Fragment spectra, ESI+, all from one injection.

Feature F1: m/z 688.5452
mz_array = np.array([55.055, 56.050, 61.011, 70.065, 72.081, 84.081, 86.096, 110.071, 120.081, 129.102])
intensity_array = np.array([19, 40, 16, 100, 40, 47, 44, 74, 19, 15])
Fragments with one fitting formula: 129.102 C6H13N2O+, 120.081 C8H10N+, 110.071 C5H8N3+, 86.096 C5H12N+, 84.081 C5H10N+, 72.081 C4H10N+, 70.065 C4H8N+, 56.050 C3H6N+, 55.055 C4H7+. Often a marker: 120.081 (phenylalanine immonium), 110.071 (histidine immonium), 86.096 (leucine or isoleucine immonium); isomers are possible. No confident formula. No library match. RT = 483 s

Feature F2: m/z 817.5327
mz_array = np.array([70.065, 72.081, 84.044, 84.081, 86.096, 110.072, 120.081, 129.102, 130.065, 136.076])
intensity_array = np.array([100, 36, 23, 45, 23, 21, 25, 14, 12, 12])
Fragments with one fitting formula: 136.076 C8H10NO+, 130.065 C9H8N+, 129.102 C6H13N2O+, 120.081 C8H10N+, 86.096 C5H12N+, 84.081 C5H10N+, 84.044 C4H6NO+, 72.081 C4H10N+, 70.065 C4H8N+. Often a marker: 120.081 (phenylalanine immonium), 86.096 (leucine or isoleucine immonium), 84.081 (lysine or pipecolate immonium); isomers are possible. No confident formula. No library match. RT = 462 s

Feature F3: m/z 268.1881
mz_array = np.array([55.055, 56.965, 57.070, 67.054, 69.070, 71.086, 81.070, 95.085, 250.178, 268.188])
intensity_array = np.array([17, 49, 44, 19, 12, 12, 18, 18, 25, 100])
Neutral losses: H2O to 250.178. Fragments with one fitting formula: 71.086 C5H11+, 69.070 C5H9+, 67.054 C5H7+, 57.070 C4H9+, 55.055 C4H7+. No confident formula. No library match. RT = 598 s

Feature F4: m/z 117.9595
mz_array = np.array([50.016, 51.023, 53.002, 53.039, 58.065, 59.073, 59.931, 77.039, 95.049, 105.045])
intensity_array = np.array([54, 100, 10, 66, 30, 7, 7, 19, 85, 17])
No confident formula. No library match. RT = 435 s

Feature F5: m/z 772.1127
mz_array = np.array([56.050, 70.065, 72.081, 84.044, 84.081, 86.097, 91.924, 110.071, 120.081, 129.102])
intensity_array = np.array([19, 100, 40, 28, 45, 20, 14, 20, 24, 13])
Fragments with one fitting formula: 129.102 C6H13N2O+, 120.081 C8H10N+, 110.071 C5H8N3+, 86.097 C5H12N+, 84.081 C5H10N+, 84.044 C4H6NO+, 72.081 C4H10N+, 70.065 C4H8N+, 56.050 C3H6N+. Often a marker: 120.081 (phenylalanine immonium), 110.071 (histidine immonium), 86.097 (leucine or isoleucine immonium); isomers are possible. No confident formula. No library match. RT = 463 s

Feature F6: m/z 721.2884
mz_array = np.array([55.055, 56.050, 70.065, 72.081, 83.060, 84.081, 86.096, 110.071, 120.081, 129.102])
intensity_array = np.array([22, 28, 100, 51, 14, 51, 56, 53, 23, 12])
Fragments with one fitting formula: 129.102 C6H13N2O+, 120.081 C8H10N+, 110.071 C5H8N3+, 86.096 C5H12N+, 84.081 C5H10N+, 83.060 C4H7N2+, 72.081 C4H10N+, 70.065 C4H8N+, 56.050 C3H6N+, 55.055 C4H7+. Often a marker: 120.081 (phenylalanine immonium), 110.071 (histidine immonium), 86.096 (leucine or isoleucine immonium); isomers are possible. Tentative formulas, best first: C28H45N6O16+ (score 0.10, explains 90%). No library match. RT = 481 s

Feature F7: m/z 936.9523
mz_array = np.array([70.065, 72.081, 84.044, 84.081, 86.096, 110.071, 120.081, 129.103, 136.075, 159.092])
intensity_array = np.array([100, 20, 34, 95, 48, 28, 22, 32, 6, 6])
Fragments with one fitting formula: 159.092 C10H11N2+, 129.103 C6H13N2O+, 120.081 C8H10N+, 86.096 C5H12N+, 84.081 C5H10N+, 84.044 C4H6NO+, 72.081 C4H10N+, 70.065 C4H8N+. Often a marker: 120.081 (phenylalanine immonium), 86.096 (leucine or isoleucine immonium), 84.081 (lysine or pipecolate immonium); isomers are possible. No confident formula. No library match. RT = 536 s

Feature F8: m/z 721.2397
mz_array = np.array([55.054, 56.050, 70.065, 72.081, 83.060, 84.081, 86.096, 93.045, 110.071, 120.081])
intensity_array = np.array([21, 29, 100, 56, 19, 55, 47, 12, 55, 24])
Fragments with one fitting formula: 120.081 C8H10N+, 110.071 C5H8N3+, 93.045 C5H5N2+, 86.096 C5H12N+, 84.081 C5H10N+, 83.060 C4H7N2+, 72.081 C4H10N+, 70.065 C4H8N+, 56.050 C3H6N+, 55.054 C4H7+. Often a marker: 120.081 (phenylalanine immonium), 110.071 (histidine immonium), 86.096 (leucine or isoleucine immonium); isomers are possible. No confident formula. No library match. RT = 479 s

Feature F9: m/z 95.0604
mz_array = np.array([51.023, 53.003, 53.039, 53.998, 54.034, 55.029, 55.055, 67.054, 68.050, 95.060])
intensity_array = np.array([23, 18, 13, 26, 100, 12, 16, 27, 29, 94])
Composition C5H7N2+; not identified further. This scan alone may not settle the call. Estimated probability 0.98. RT = 915 s.
Peaks: m/z 51.023 C4H3+ (CH4N2 lost); m/z 53.039 C4H5+ (CH2N2 lost); m/z 54.034 C3H4N+ (C2H3N lost); m/z 55.029 C2H3N2+ (C3H4 lost); m/z 55.055 C4H7+ (CN2 lost); m/z 68.050 C4H6N+ (HCN lost); m/z 95.060 C5H7N2+ (precursor)

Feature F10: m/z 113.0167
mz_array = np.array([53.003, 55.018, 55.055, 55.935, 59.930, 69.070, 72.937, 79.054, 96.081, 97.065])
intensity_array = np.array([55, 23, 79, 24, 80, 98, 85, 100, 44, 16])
No confident formula. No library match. RT = 625 s

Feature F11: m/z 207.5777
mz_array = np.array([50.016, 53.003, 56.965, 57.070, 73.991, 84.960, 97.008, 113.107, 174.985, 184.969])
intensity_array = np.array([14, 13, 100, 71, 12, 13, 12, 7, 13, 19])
No confident formula. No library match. RT = 412 s

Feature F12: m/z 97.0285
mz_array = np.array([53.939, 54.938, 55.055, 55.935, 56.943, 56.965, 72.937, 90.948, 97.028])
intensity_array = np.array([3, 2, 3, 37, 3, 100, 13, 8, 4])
Likely inorganic or metal-containing ion. Estimated probability 0.80. RT = 111 s

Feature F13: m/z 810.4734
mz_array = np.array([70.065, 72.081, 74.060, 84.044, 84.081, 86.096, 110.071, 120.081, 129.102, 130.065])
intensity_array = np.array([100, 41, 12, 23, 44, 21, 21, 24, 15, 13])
Fragments with one fitting formula: 130.065 C9H8N+, 129.102 C6H13N2O+, 120.081 C8H10N+, 110.071 C5H8N3+, 86.096 C5H12N+, 84.081 C5H10N+, 84.044 C4H6NO+, 74.060 C3H8NO+, 72.081 C4H10N+, 70.065 C4H8N+. Often a marker: 120.081 (phenylalanine immonium), 110.071 (histidine immonium), 86.096 (leucine or isoleucine immonium); isomers are possible. No confident formula. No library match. RT = 456 s

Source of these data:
Species: Homo sapiens
Acquired on: Q Exactive
Study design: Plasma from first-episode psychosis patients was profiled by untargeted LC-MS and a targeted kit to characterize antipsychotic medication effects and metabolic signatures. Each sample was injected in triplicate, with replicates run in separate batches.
Material: plasma
Clinical group: first episode psychosis
Dataset: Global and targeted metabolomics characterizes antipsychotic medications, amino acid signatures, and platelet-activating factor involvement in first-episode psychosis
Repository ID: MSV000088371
